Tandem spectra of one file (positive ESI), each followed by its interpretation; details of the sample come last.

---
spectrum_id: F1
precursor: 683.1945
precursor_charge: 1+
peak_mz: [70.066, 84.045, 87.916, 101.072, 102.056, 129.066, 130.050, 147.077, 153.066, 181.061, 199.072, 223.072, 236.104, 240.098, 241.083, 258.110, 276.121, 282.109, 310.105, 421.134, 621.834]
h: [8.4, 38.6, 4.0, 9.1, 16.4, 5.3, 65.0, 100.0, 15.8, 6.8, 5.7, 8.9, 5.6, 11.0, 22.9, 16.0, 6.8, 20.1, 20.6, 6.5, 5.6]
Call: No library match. Formula: undetermined. Fragments with one fitting formula: 153.066 C7H9N2O2+, 147.077 C5H11N2O3+, 130.050 C5H8NO3+, 129.066 C5H9N2O2+, 102.056 C4H8NO2+, 101.072 C4H9N2O+. It comes off at 1.2 min.

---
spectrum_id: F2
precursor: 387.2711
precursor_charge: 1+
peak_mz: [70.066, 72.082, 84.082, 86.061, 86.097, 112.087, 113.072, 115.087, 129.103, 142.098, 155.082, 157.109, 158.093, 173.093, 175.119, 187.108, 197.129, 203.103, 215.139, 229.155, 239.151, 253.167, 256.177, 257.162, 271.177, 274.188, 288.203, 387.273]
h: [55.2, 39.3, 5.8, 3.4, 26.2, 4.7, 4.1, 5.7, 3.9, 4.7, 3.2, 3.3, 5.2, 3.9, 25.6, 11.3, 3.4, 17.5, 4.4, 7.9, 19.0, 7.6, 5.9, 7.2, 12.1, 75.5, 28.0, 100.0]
ion: ["C4H8N+", "C4H10N+", "C5H10N+", "C4H8NO+", "C5H12N+", "C5H10N3+", "C5H9N2O+", "C5H11N2O+", "C6H13N2O+", "C6H12N3O+", "C7H11N2O2+", "C6H13N4O+", "C6H12N3O2+", "C7H13N2O3+", "C6H15N4O2+", "C8H15N2O3+", "C10H17N2O2+", "C8H15N2O4+", "C10H19N2O3+", "C11H21N2O3+", "C11H19N4O2+", "C12H21N4O2+", null, "C11H21N4O3+", "C12H23N4O3+", "C11H24N5O3+", "C12H26N5O3+ loss of C5H9NO", "C17H35N6O4+ precursor"]
Call: C17H35N6O4+; most likely C17H34N6O4 as [M+H]+. No structure assigned. Likely class: Polypeptides. (p = 0.98). It comes off at 1.3 min.
Chance of each structure for C17H34N6O4 [M+H]+: Val-Arg-Ile, CCC(C)C(NC(=O)C(CCCN=C(N)N)NC(=O)C(N)C(C)C)C(=O)O (0.10) | Val-Arg-Leu, CC(C)CC(NC(=O)C(CCCN=C(N)N)NC(=O)C(N)C(C)C)C(=O)O (0.09) | something else (0.81)

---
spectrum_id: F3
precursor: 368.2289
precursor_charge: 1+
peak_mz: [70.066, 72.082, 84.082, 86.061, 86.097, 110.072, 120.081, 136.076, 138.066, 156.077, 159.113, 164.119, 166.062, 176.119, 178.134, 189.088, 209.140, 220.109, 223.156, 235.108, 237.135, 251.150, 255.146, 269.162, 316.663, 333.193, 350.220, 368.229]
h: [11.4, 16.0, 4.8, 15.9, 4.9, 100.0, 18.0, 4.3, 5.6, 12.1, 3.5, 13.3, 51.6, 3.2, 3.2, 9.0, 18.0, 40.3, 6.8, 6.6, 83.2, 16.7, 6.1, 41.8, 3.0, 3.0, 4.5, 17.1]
ion: ["C4H8N+", "C4H10N+", "C5H10N+", "C4H8NO+", "C5H12N+", "C5H8N3+", "C8H10N+", "C8H10NO+", "C6H8N3O+", "C6H10N3O2+", null, "C9H14N3+", "C7H8N3O2+", null, null, "C7H13N2O4+", "C10H17N4O+", "C11H14N3O2+", "C11H19N4O+", "C12H15N2O3+", "C11H17N4O2+", "C12H19N4O2+", "C11H19N4O3+", "C12H21N4O3+ loss of C5H9NO", null, null, "C17H28N5O3+ loss of H2O", "C17H30N5O4+ precursor"]
Call: [M+H]+ of C17H29N5O4; a weak lead is CC(C)CC(NC(=O)C(Cc1cnc[nH]1)NC(=O)C(N)C(C)C)C(=O)O or something close to it. Likely class: Polypeptides. (p = 0.52). It comes off at 1.3 min.
Chance of each structure for C17H29N5O4 [M+H]+: CCC(C)C(NC(=O)C(Cc1cnc[nH]1)NC(=O)C(N)C(C)C)C(=O)O (0.12) | CC(C)CC(NC(=O)C(Cc1cnc[nH]1)NC(=O)C(N)C(C)C)C(=O)O (0.12) | something else (0.76)

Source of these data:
Acquired on: Q Exactive
This injection: treatment: chemical mixture added; time: 0 h; extract: methanol-water 1:1; run type: medium control; method: C18 reverse phase, positive ESI, Q Exactive
Project: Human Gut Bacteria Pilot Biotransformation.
